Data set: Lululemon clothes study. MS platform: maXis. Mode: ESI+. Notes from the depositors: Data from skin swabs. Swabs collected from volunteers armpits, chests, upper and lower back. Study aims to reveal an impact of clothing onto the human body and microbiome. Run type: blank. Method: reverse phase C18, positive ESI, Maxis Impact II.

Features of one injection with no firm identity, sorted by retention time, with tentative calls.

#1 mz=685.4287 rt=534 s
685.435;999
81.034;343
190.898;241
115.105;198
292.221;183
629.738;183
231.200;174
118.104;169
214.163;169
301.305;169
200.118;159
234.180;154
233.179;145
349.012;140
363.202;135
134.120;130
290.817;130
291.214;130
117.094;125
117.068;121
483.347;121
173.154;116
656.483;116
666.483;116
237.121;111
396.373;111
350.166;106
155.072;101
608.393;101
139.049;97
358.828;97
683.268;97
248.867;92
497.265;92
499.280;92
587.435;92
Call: Tentative composition C42H63NaO4P+. Another ion of the same compound would help confirm this.

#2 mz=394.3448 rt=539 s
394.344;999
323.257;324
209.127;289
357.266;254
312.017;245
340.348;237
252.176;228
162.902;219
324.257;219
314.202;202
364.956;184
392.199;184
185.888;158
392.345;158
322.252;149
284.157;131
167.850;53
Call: Tentative composition C28H44N+. This scan alone may not settle the call.

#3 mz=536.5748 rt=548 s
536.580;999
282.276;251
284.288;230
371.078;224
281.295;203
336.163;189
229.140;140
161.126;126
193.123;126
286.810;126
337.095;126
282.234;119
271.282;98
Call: Tentative composition C36H74NO+. This scan alone may not settle the call.

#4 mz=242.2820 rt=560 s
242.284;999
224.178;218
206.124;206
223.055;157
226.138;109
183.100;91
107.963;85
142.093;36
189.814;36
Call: Tentative composition C16H36N+. This scan alone may not settle the call.

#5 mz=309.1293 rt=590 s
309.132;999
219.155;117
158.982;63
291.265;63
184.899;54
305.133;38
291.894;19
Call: Tentative composition C14H22NaO6+. Another ion of the same compound would help confirm this.

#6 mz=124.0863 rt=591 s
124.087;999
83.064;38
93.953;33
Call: Tentative composition C6H10N3+.

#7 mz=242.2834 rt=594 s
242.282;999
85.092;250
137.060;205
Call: Tentative composition C16H36N+. This scan alone may not settle the call.

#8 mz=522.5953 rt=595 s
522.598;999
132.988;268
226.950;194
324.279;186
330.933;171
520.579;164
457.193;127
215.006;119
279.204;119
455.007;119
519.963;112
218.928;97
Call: Tentative composition C36H76N+. This scan alone may not settle the call.

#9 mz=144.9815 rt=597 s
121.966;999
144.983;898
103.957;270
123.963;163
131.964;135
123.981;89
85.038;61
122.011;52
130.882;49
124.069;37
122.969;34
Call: Likely inorganic or metal-containing ion.

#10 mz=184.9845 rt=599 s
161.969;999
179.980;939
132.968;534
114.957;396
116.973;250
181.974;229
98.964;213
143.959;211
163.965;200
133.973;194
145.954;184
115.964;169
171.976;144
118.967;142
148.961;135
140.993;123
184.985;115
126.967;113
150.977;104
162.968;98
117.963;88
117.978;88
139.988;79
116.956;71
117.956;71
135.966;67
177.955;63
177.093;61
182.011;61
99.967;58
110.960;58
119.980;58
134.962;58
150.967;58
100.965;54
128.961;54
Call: Likely inorganic or metal-containing ion.

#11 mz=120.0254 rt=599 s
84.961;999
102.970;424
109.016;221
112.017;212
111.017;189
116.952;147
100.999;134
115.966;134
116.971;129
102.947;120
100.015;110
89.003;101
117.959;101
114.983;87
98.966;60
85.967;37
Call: Likely inorganic or metal-containing ion. This scan alone may not settle the call.
